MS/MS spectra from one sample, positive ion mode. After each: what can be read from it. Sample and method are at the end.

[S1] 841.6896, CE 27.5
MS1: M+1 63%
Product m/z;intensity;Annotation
67.055;1.5;C5H7+
69.071;1.4;C5H9+
81.071;2.5;C6H9+
83.086;2.0;C6H11+
95.086;2.2;C7H11+
97.102;1.7;C7H13+
123.117;1.4;C9H15+
237.222;1.7;C16H29O+
293.209;16.6;C16H30NaO3+
295.225;3.2;C16H32NaO3+
311.258;2.7;C19H35O3+
321.241;3.1;C18H34NaO3+
547.473;3.0;
549.488;2.5;C33H66NaO4+
559.436;2.2;
569.456;2.9;C35H62NaO4+
571.470;1.9;
585.450;19.0;C35H62NaO5+
587.466;19.6;C35H64NaO5+
613.479;1.8;
615.496;2.2;
841.690;100.0;C51H94NaO7+ (precursor)
ID: Ion formula probably C51H94NaO7+. It comes off at 908 s.

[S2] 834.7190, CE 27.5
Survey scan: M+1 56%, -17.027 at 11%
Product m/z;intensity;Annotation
67.055;31.4;C5H7+
69.071;33.2;C5H9+
71.086;28.3;C5H11+
81.071;64.1;C6H9+
83.086;40.9;C6H11+
95.086;65.2;C7H11+
97.007;26.8;
97.102;37.8;C7H13+
109.102;51.1;C8H13+
111.117;20.5;C8H15+
121.102;34.7;C9H13+
123.117;35.8;C9H15+
135.117;44.4;C10H15+
141.091;24.3;C8H13O2+
147.117;28.4;C11H15+
237.222;30.9;C16H29O+
251.201;33.6;C16H27O2+
521.458;52.0;C33H61O4+
547.473;64.1;C35H63O4+
549.489;57.5;C35H65O4+
561.453;73.4;C35H61O5+
563.468;100.0;C35H63O5+
ID: Ion formula probably C51H96NO7+. It comes off at 909 s.

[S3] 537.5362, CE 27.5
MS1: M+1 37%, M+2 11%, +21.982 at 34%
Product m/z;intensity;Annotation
281.296;30.3;C18H37N2+
282.280;100.0;C18H36NO+
299.306;28.1;C18H39N2O+
300.062;4.7;
ID: [M+H]+ of C34H68N2O2; probably N-[2-(hexadecanoylamino)ethyl]hexadecanamide, CCCCCCCCCCCCCCCC(=O)NCCNC(=O)CCCCCCCCCCCCCCC or a near isomer. It comes off at 910 s.
Ranked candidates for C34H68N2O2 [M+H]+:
  N-[2-(hexadecanoylamino)ethyl]hexadecanamide, CCCCCCCCCCCCCCCC(=O)NCCNC(=O)CCCCCCCCCCCCCCC: 0.73
  2-hexyl-N-[2-(2-hexyldecanoylamino)ethyl]decanamide, CCCCCCCCC(CCCCCC)C(=O)NCCNC(=O)C(CCCCCC)CCCCCCCC: 0.04
  none of these: 0.23

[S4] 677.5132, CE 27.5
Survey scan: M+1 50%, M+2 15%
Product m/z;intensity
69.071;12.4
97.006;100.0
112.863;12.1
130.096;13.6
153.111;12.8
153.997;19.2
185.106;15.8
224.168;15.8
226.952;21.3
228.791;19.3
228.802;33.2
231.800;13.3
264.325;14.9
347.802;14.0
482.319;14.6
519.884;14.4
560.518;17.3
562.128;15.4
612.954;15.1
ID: Ion formula C39H74KO6+; adduct and structure open. Another ion of the same compound would help confirm this. Some main peaks are unassigned, so the spectrum may be mixed. It comes off at 910 s.

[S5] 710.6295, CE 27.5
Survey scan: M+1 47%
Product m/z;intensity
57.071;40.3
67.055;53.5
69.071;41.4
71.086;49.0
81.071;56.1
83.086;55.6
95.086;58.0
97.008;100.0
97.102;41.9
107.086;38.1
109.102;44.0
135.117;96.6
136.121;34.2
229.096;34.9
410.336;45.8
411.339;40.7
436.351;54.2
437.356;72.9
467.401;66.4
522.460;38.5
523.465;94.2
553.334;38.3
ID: Ion formula probably C43H84NO6+. It comes off at 911 s.

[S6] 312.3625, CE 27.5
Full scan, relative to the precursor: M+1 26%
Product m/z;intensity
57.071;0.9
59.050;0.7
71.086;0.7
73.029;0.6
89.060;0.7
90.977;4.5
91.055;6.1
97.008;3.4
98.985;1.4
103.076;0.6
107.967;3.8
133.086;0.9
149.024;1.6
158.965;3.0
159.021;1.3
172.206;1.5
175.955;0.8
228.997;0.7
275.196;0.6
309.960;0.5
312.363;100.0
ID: Ion formula probably C21H46N+. The call may need more than this one scan. It comes off at 912 s.

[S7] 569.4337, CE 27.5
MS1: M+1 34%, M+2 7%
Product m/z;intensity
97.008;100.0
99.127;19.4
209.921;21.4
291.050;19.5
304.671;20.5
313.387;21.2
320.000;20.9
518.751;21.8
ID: Ion formula C35H62KO3+; adduct and structure open. Another ion of the same compound would help confirm this. Some main peaks are unassigned, so the spectrum may be mixed. It comes off at 913 s.

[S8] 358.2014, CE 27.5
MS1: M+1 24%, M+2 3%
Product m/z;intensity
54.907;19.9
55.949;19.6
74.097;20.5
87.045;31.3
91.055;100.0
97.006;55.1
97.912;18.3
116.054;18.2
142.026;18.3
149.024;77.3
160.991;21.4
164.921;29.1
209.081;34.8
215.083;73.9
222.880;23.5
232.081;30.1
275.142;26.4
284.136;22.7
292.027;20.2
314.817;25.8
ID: Ion formula probably C21H28NO4+. The call may need more than this one scan. Some main peaks are unassigned, so the spectrum may be mixed. It comes off at 913 s.

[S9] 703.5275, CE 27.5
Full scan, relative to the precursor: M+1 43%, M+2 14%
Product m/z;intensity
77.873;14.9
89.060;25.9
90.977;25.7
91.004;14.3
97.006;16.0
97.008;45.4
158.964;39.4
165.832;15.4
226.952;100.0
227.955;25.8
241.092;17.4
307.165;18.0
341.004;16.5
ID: Ion formula C41H76KO6+; adduct and structure open. Another ion of the same compound would help confirm this. Some main peaks are unassigned, so the spectrum may be mixed. It comes off at 913 s.

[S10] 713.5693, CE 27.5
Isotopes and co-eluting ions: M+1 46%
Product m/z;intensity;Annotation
67.055;4.3;C5H7+
71.086;3.1;C5H11+
81.071;5.5;C6H9+
83.086;4.0;C6H11+
95.086;5.3;C7H11+
97.008;3.1;
97.102;3.3;C7H13+
109.102;3.7;C8H13+
135.117;6.9;C10H15+
409.332;5.2;C23H46NaO4+
435.348;15.7;
437.365;5.9;C27H49O4+
457.330;14.0;C27H46NaO4+
459.346;4.4;C27H48NaO4+
465.395;4.8;
487.377;3.5;C29H52NaO4+
521.458;9.8;
543.440;8.9;C33H60NaO4+
549.488;3.2;
571.470;4.8;
575.505;3.5;
713.570;100.0;C43H78NaO6+ (precursor)
ID: Ion formula probably C43H78NaO6+. It comes off at 914 s.

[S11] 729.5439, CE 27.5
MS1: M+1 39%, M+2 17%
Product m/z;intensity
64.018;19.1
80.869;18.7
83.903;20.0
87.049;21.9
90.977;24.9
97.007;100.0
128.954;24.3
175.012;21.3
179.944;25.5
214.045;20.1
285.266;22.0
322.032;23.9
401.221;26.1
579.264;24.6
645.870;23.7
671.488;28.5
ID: Ion formula C43H78KO6+; adduct and structure open. Another ion of the same compound would help confirm this. Some main peaks are unassigned, so the spectrum may be mixed. It comes off at 915 s.

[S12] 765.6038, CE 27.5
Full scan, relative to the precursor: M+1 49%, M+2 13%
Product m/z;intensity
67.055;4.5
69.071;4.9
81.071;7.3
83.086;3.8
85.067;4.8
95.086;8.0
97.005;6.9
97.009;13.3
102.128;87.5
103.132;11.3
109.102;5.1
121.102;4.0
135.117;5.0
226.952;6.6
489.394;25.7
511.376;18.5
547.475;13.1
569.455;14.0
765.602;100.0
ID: Ion formula probably C47H82NaO6+. Another ion of the same compound would help confirm this. It comes off at 915 s.

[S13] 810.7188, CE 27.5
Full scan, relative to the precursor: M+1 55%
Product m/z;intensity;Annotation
57.071;20.7;C4H9+
69.071;12.4;C5H9+
71.086;10.9;C5H11+
81.071;25.6;C6H9+
83.086;18.2;C6H11+
85.102;11.8;C6H13+
95.086;35.2;C7H11+
97.102;19.4;C7H13+
109.102;22.5;C8H13+
111.117;12.3;C8H15+
121.101;16.2;C9H13+
123.117;14.4;C9H15+
135.117;19.1;C10H15+
137.133;10.8;C10H17+
216.924;11.3;
237.222;12.9;C16H29O+
519.442;66.4;
521.458;90.0;C33H61O4+
523.474;32.4;C33H63O4+
537.453;13.2;C33H61O5+
547.473;13.1;
549.489;100.0;C35H65O4+
ID: Ion formula probably C49H96NO7+. Class: Glycerolipids. It comes off at 916 s.

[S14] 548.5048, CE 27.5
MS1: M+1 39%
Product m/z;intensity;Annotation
57.071;7.9;C4H9+
71.086;5.8;C5H11+
85.102;4.6;C6H13+
97.008;5.1;
107.050;88.9;C7H7O+
149.060;100.0;C9H9O2+
163.112;10.6;C11H15O+
167.071;26.2;C9H11O3+
205.123;4.4;C13H17O2+
216.923;4.6;
227.128;10.8;
ID: [M+NH4]+ of C35H62O3; probably Irganox 1076, CCCCCCCCCCCCCCCCCCOC(=O)CCc1cc(C(C)(C)C)c(O)c(C(C)(C)C)c1 or a near isomer. Class: Fatty Acyls. It comes off at 917 s.
Ranked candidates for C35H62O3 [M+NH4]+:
  Irganox 1076, CCCCCCCCCCCCCCCCCCOC(=O)CCc1cc(C(C)(C)C)c(O)c(C(C)(C)C)c1: 0.83
  none of these: 0.17

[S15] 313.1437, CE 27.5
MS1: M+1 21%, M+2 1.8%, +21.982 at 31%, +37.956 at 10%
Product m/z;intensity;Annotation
57.071;4.5;C4H9+
91.055;100.0;C7H7+
149.024;31.6;C8H5O3+
159.021;15.2;
191.071;5.2;C11H11O3+
209.081;7.9;C11H13O4+
215.084;11.5;
219.078;4.0;
275.141;6.6;
ID: [M+H]+ of C19H20O4; probably Benzyl butyl phthalate, CCCCOC(=O)c1ccccc1C(=O)OCc1ccccc1 or a near isomer. It comes off at 917 s.
Ranked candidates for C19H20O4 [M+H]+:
  Benzyl butyl phthalate, CCCCOC(=O)c1ccccc1C(=O)OCc1ccccc1: 0.83
  none of these: 0.17

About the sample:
Species: Homo sapiens
Acquired on: Thermo Q Exactive Orbitrap
Run details: material: Adipocyte spheroids; treatment: adipogenic differentiation cocktail; time: day 12; extract: hexane phase; method: hexane phase; reversed phase C18; positive mode; strain: TERT-hWA
Data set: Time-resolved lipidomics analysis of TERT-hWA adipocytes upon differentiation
